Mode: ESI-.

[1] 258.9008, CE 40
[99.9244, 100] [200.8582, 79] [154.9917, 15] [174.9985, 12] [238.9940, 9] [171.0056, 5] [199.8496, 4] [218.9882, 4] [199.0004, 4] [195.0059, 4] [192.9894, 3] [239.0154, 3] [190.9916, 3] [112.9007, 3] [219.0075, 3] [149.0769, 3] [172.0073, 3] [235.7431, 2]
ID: Reads as inorganic or metal-containing ion. Confidence 0.80. Observed at 6.9 min.

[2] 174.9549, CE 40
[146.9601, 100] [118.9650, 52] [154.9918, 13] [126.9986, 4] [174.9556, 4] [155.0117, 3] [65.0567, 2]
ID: Reads as inorganic or metal-containing ion. This scan alone may not settle the call. Confidence 0.78. Observed at 6.9 min.

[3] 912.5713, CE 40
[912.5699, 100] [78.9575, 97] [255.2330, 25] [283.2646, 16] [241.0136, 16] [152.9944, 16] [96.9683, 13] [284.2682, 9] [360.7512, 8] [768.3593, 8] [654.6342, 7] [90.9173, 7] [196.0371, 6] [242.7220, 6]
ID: Ion formula C49H84O13P-; adduct and structure open. What was isolated is the M+1 isotope of that ion. Observed at 7.1 min.

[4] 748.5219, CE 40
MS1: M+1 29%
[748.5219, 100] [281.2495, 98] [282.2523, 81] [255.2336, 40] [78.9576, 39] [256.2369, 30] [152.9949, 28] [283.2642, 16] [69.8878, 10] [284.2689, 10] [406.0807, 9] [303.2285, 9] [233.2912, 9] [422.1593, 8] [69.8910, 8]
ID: Ion formula C40H76O10P-; adduct and structure open. What was isolated is the M+1 isotope of that ion. Observed at 7.2 min.

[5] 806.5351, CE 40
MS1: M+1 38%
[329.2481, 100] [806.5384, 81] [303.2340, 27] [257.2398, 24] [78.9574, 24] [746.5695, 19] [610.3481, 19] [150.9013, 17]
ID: Ion formula probably C45H77NO9P-. Class: Glycerophospholipids. Confidence 0.73. Observed at 7.2 min.

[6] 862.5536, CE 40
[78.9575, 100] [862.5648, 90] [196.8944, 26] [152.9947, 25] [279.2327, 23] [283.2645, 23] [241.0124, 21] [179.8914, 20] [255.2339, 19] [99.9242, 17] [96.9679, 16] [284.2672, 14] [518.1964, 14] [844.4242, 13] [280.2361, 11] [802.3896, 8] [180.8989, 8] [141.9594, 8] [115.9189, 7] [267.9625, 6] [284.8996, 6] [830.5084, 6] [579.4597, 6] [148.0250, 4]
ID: Ion formula C45H82O13P-; adduct and structure open. What was isolated is the M+1 isotope of that ion. The spectrum may be mixed. Observed at 7.2 min.

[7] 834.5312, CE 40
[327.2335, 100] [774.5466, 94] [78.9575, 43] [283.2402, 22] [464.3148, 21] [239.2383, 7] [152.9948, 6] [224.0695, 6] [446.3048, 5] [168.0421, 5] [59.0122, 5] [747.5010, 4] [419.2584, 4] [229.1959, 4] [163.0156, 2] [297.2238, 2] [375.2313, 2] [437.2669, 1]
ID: Ion formula C46H77NO10P-; adduct and structure open. The spectrum may be mixed. Observed at 7.3 min.

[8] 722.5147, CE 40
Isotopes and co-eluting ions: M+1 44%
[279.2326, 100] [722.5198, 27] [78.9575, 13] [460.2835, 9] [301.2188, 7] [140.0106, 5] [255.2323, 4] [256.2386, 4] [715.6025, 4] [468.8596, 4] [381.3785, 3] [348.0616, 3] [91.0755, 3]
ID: Ion C41H73NO7P-, likely [M-H]- of C41H74NO7P; structure open. Class: Glycerophospholipids. Confidence 0.98. Observed at 7.4 min.

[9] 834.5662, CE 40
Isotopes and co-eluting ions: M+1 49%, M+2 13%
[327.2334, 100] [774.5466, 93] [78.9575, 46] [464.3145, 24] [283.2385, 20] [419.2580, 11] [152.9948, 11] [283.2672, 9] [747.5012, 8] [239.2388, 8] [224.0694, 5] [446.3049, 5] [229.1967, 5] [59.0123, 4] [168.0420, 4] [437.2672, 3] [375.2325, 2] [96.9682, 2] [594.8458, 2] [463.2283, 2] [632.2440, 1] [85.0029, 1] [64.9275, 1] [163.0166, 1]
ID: Probably PC O-38:7, C46H80NO7P, as [M+HCOO]-. Observed at 7.4 min.

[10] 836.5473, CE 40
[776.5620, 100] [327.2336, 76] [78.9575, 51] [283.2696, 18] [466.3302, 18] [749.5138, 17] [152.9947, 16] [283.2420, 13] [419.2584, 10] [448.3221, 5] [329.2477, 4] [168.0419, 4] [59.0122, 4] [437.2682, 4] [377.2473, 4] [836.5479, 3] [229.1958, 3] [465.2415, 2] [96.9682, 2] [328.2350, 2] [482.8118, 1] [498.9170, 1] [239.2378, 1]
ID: Ion formula C46H79NO10P-; adduct and structure open. The spectrum may be mixed. Observed at 7.6 min.

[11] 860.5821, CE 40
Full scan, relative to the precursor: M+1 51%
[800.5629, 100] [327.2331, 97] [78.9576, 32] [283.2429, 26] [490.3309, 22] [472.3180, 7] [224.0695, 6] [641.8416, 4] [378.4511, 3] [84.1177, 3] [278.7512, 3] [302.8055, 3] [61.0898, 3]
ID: Ion formula C49H83NO9P-; adduct and structure open. Class: Glycerophospholipids. Confidence 0.97. Observed at 7.6 min.

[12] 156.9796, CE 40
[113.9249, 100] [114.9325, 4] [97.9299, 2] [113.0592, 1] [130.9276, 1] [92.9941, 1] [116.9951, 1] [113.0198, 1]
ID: Reads as inorganic or metal-containing ion. Confidence 0.80. Observed at 8.0 min.

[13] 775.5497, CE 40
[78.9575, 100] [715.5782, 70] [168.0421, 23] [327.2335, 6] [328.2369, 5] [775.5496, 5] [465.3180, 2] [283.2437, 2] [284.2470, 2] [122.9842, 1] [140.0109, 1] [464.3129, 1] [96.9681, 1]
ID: Ion formula C42H80O10P-; adduct and structure open. This scan alone may not settle the call. Some main peaks are unassigned, so the spectrum may be mixed. The spectrum may be mixed. Observed at 8.6 min.

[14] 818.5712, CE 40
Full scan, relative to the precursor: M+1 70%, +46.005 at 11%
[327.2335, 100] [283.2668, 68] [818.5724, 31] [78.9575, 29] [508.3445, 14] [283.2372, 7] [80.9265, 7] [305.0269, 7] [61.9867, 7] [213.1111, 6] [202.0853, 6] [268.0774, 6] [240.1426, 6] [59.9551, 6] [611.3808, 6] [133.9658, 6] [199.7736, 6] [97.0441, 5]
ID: Ion C47H81NO8P-, likely [M-H]- of C47H82NO8P; structure open. Observed at 9.1 min.

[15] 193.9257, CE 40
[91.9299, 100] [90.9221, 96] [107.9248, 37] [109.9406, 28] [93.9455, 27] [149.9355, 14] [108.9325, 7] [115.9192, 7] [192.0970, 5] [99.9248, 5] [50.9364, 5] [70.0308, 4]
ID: Reads as inorganic or metal-containing ion. Confidence 0.80. Observed at 9.1 min.

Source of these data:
Organism: Mus musculus
MS platform: Thermo Q Exactive Plus Orbitrap
Preparation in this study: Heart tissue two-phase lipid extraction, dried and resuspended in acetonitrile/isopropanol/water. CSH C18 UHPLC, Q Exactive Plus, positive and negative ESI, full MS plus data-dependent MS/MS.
Time: 3 days post-surgery
Genotype: Fgf21 floxed control (wild type)
Material: heart
Treatment: sham surgery (control)
Method: negative ion mode, reversed phase C18
Title: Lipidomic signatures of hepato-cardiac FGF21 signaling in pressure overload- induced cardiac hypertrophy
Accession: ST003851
